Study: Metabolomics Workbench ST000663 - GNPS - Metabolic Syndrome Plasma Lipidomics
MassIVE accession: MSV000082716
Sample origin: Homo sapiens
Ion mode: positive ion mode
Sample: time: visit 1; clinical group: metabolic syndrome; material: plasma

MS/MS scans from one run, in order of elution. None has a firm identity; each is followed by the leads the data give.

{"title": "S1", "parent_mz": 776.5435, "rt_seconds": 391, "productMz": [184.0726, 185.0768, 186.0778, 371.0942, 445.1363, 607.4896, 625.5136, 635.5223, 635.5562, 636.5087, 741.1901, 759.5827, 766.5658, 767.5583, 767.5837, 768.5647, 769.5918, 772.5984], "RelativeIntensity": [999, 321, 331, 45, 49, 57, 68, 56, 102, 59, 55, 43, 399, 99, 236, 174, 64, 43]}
Ion formula probably C41H79NO10P+.

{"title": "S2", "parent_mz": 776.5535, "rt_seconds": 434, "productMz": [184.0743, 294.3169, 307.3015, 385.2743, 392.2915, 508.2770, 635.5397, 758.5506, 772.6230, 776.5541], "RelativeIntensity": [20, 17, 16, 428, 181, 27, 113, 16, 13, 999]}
A weak lead: PE O-40:7, C45H78NO7P, [M+H]+. Estimated probability 0.51.
Annotated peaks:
  776.5541 precursor
  635.5397 C43H71O3+ (C2H8NO4P lost)
  392.2915 C20H43NO4P+
  294.3169 C20H40N+
  184.0743 C5H15NO4P+

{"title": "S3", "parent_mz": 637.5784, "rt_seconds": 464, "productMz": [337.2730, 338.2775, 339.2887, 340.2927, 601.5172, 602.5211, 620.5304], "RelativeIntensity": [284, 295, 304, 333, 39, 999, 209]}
Ion formula probably C40H77O5+. A better scan would help confirm this.

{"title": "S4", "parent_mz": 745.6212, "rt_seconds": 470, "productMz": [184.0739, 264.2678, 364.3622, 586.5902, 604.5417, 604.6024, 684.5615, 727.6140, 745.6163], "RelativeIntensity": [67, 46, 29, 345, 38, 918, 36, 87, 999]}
Mass differences fit C2H8NO4P to 604.6024. Formula candidates: C42H86N2O6P+, score 0.70. Top candidate: [M+H]+ of C42H85N2O6P. Under C42H86N2O6P+: fragments: 727.6140 C42H84N2O5P+, 604.6024 C40H78NO2+, 604.5417 C35H75NO4P+, 586.5902 C40H76NO+, 264.2678 C18H34N+, 184.0739 C5H15NO4P+. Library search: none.

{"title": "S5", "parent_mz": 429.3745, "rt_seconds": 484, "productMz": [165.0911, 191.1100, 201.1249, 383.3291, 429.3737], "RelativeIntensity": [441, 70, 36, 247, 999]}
Ion formula probably C29H49O2+. A better scan would help confirm this. Estimated probability 0.70.
Annotated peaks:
  429.3737 precursor
  383.3291 C27H43O+ (C2H6O lost)
  165.0911 C10H13O2+

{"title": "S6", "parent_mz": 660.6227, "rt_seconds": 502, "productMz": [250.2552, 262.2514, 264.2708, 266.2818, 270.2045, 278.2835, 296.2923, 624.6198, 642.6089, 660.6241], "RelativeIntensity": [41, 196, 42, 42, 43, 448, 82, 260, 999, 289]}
Ion formula probably C43H82NO3+. A better scan would help confirm this.

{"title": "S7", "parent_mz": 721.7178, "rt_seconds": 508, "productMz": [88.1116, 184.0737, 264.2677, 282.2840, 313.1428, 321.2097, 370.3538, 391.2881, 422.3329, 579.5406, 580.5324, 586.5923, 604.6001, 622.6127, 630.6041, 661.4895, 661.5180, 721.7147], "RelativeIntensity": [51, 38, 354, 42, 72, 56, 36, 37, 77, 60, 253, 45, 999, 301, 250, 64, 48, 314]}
Fragments with one fitting formula: 88.1116 C5H14N+. Formula candidates: C46H93N2O3+, score 0.17. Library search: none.

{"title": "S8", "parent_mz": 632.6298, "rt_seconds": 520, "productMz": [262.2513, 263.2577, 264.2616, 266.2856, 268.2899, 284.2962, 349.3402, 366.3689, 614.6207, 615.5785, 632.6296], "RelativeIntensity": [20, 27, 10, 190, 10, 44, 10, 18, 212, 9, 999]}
Mass differences fit H2O to 614.6207. Formula candidates: C42H82NO2+, score 0.90; C40H83NNaO2+, score 0.09. Under C42H82NO2+: assigned ions: 614.6207 C42H80NO+, 284.2962 C18H38NO+, 266.2856 C18H36N+. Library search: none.

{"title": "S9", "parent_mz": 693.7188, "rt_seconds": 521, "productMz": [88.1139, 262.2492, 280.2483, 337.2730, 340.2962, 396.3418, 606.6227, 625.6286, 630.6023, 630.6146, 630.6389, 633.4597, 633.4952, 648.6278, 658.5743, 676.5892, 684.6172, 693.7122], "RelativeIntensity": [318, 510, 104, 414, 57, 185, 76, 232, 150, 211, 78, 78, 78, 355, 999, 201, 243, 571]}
Likely inorganic or metal-containing ion. A better scan would help confirm this. Estimated probability 0.78.

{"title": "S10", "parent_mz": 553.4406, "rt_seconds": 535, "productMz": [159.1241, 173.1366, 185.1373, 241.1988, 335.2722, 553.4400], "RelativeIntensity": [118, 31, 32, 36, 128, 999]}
Ion formula probably C40H57O+. A better scan would help confirm this.

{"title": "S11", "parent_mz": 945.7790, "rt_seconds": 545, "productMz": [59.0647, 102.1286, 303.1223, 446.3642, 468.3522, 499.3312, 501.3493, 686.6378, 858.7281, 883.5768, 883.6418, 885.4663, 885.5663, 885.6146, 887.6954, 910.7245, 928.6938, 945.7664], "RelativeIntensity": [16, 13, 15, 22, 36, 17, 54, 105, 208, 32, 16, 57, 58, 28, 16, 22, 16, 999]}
Ion formula probably C57H105N2O8+. Another ion of the same compound would help confirm this. Estimated probability 0.65.
Annotated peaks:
  686.6378 C44H82N2O3+•
  499.3312 C33H43N2O2+
  468.3522 C23H50NO8+
  446.3642 C28H48NO3+
  303.1223 C17H19O5+
  102.1286 C6H16N+

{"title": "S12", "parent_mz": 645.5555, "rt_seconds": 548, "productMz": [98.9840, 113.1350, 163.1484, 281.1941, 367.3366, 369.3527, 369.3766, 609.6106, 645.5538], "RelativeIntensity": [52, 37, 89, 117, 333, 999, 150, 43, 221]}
A weak lead: CE 18:4, C45H72O2, [M+H]+. Estimated probability 0.56.
Annotated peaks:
  369.3527 C27H45+
  367.3366 C27H43+
  163.1484 C12H19+

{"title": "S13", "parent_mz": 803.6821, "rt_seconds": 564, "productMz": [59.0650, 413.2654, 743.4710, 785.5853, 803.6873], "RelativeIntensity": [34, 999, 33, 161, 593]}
Ion formula probably C49H91N2O6+. Another ion of the same compound would help confirm this. Estimated probability 0.88.
Annotated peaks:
  803.6873 precursor
  413.2654 C21H37N2O6+

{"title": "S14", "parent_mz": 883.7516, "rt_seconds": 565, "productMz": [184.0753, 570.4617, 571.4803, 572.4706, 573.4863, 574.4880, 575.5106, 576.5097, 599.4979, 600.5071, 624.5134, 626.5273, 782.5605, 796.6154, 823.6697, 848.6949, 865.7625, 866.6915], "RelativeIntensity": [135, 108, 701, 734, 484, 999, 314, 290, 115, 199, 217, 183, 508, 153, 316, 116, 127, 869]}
Ion formula C56H100NO6+; adduct and structure open. Class: Glycerolipids. What was isolated is the M+1 isotope of that ion. Estimated probability 0.90.

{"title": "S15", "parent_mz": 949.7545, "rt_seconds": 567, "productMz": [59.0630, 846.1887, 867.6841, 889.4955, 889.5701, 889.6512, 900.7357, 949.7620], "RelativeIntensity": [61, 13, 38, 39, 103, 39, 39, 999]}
Ion formula probably C59H101N2O7+. Another ion of the same compound would help confirm this.

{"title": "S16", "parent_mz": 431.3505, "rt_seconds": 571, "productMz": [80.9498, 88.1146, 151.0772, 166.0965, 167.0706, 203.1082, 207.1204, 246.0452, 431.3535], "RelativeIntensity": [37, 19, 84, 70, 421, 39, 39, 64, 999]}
Ion formula probably C28H47O3+. Estimated probability 0.77.
Annotated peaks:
  431.3535 precursor
  203.1082 C13H15O2+
  167.0706 C9H11O3+

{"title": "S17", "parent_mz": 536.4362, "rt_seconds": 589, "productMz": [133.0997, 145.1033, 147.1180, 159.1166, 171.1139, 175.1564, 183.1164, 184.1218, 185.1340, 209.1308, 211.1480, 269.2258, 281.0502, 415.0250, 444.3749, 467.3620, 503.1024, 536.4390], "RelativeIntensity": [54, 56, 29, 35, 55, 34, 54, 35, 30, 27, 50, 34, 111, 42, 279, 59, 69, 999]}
Fragments with one fitting formula: 159.1166 C12H15+, 147.1180 C11H15+. Formula: undetermined. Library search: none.

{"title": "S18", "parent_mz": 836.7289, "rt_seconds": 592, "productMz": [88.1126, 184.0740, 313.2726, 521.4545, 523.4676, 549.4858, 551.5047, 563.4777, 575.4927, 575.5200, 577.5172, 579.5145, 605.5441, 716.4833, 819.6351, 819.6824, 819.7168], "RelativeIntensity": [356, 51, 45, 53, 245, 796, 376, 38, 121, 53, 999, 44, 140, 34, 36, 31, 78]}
Ion formula probably C51H98NO7+. Estimated probability 0.67.
Annotated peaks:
  577.5172 C37H69O4+
  551.5047 C35H67O4+
  549.4858 C35H65O4+
  521.4545 C33H61O4+
  313.2726 C19H37O3+

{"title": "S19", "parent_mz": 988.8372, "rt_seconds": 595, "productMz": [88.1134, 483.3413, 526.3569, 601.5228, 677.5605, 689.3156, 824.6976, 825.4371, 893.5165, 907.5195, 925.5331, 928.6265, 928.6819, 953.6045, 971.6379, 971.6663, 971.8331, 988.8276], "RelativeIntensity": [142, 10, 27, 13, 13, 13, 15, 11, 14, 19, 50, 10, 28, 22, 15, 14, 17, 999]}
Ion formula probably C64H110NO6+. A better scan would help confirm this.

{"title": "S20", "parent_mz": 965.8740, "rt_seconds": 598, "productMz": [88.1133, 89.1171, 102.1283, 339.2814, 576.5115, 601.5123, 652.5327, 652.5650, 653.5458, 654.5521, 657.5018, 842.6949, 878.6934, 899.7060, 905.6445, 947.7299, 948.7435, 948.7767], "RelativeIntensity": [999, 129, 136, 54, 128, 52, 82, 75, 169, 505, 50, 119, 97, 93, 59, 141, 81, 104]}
Fragments with one fitting formula: 102.1283 C6H16N+, 88.1133 C5H14N+. Formula: undetermined. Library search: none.

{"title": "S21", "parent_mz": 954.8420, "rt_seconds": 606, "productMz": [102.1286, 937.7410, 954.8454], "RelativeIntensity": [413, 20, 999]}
Ion formula probably C61H110NO6+. What was isolated is the M+2 isotope of that ion. Estimated probability 0.67.

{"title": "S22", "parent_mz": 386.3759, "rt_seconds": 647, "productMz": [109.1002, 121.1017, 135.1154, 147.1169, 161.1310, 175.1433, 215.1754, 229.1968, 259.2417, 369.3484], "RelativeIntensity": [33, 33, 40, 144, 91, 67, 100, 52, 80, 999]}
Ion formula probably C27H48N+. Another ion of the same compound would help confirm this.

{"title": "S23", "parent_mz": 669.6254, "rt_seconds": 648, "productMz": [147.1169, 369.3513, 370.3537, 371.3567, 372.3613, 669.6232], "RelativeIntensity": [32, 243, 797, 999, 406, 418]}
Formula candidates: C44H81N2O2+, score 0.14. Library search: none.

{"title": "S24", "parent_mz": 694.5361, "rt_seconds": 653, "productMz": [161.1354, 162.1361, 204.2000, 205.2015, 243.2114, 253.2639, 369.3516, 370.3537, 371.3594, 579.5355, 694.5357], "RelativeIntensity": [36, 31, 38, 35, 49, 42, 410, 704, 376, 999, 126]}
Ion formula probably C37H77NO8P+. A better scan would help confirm this.

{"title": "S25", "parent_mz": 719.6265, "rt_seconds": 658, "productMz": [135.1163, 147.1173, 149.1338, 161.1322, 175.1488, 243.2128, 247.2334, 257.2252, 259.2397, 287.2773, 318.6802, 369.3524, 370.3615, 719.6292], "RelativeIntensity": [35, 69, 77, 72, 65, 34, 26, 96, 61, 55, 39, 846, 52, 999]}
Fragments with one fitting formula: 161.1322 C12H17+, 149.1338 C11H17+, 147.1173 C11H15+. Formula candidates: C44H83N2O5+, score 0.46. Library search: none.
